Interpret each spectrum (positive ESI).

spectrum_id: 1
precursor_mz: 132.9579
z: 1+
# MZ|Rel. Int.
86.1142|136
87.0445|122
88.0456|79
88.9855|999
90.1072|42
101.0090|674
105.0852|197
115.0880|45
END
Likely inorganic or metal-containing ion. This scan alone may not settle the call. (p = 0.70). Observed at 9.6 min.

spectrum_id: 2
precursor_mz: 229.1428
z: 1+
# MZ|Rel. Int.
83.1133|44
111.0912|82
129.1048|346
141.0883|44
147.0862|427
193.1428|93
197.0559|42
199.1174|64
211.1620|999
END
Tentative composition C12H21O4+. This scan alone may not settle the call. Some main peaks are unassigned, so the spectrum may be mixed. Observed at 8.6 min.

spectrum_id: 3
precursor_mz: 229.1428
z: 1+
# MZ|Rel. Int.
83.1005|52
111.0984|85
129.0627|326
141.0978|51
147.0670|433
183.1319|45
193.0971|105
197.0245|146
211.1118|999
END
Ion formula C12H21O4+; adduct and structure open. This scan alone may not settle the call. Some main peaks are unassigned, so the spectrum may be mixed. Observed at 9.2 min.

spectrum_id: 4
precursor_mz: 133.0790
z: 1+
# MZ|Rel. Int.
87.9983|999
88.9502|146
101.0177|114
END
Tentative composition C5H13N2S+. This scan alone may not settle the call. Some main peaks are unassigned, so the spectrum may be mixed. Observed at 9.6 min.

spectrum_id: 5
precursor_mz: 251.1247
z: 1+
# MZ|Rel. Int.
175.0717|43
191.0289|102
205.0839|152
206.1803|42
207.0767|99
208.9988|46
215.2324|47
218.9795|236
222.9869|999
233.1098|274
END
Ion formula C12H20NaO4+; adduct and structure open. This ion alone may not settle the call. Some main peaks are unassigned, so the spectrum may be mixed. Observed at 8.6 min.

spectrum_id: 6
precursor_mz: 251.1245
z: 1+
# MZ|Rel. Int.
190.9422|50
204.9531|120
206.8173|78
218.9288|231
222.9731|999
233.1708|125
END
Tentative composition C12H20NaO4+. This ion alone may not settle the call. Some main peaks are unassigned, so the spectrum may be mixed. Observed at 9.2 min.

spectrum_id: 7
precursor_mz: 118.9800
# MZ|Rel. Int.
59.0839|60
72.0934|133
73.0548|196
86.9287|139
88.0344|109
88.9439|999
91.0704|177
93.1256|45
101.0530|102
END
Likely inorganic or metal-containing ion. This scan alone may not settle the call. (p = 0.78). Observed at 8.6 min.

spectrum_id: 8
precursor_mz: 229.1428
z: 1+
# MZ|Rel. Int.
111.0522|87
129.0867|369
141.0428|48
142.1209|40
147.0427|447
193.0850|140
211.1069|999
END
Tentative composition C12H21O4+. This scan alone may not settle the call. Some main peaks are unassigned, so the spectrum may be mixed. Observed at 7.9 min.

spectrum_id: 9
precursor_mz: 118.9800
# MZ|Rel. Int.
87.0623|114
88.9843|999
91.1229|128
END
Likely inorganic or metal-containing ion. This scan alone may not settle the call. (p = 0.78). Observed at 9.7 min.

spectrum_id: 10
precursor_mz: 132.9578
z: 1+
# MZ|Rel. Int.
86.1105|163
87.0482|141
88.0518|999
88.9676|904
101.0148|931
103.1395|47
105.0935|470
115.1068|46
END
Likely inorganic or metal-containing ion. This scan alone may not settle the call. (p = 0.69). Observed at 10.0 min.

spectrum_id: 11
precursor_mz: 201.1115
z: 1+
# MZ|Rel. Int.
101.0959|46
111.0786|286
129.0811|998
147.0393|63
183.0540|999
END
Tentative composition C10H17O4+. This scan alone may not settle the call. Some main peaks are unassigned, so the spectrum may be mixed. Observed at 7.4 min.

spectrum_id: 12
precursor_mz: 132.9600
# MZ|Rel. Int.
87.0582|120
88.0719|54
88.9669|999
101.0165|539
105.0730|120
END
Likely inorganic or metal-containing ion. This scan alone may not settle the call. (p = 0.78). Observed at 9.3 min.

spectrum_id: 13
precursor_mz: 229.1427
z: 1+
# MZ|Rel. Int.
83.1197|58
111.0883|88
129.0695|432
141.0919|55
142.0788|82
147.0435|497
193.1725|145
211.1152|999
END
Tentative composition C12H21O4+. This scan alone may not settle the call. Some main peaks are unassigned, so the spectrum may be mixed. Observed at 7.4 min.

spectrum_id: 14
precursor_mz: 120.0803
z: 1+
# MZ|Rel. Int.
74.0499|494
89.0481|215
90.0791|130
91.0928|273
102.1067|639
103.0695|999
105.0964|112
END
Tentative composition C8H10N+. This scan alone may not settle the call. Some main peaks are unassigned, so the spectrum may be mixed. Observed at 7.9 min.

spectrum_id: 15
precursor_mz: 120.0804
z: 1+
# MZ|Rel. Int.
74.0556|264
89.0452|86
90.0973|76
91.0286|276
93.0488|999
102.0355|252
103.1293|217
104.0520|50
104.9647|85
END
Tentative composition C8H10N+. This scan alone may not settle the call. Some main peaks are unassigned, so the spectrum may be mixed. Observed at 8.4 min.

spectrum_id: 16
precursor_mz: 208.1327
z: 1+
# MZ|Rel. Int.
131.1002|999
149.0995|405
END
Tentative composition C12H18NO2+. This scan alone may not settle the call. Some main peaks are unassigned, so the spectrum may be mixed. Observed at 8.5 min.

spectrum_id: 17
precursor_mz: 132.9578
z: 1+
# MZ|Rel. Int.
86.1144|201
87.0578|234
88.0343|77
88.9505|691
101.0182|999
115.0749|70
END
Likely inorganic or metal-containing ion. This scan alone may not settle the call. (p = 0.67). Observed at 9.1 min.

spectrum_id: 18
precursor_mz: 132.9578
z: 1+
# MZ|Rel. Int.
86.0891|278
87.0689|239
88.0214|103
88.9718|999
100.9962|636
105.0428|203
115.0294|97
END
Likely inorganic or metal-containing ion. This scan alone may not settle the call. (p = 0.75). Observed at 8.5 min.

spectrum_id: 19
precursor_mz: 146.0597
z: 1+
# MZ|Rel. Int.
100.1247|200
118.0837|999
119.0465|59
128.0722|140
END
Tentative composition C9H8NO+. This scan alone may not settle the call. Some main peaks are unassigned, so the spectrum may be mixed. Observed at 9.1 min.

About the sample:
Species: Homo sapiens
Mass spectrometer: LTQ Orbitrap Velos (Thermo Scientific)
Material: maternal plasma
Title: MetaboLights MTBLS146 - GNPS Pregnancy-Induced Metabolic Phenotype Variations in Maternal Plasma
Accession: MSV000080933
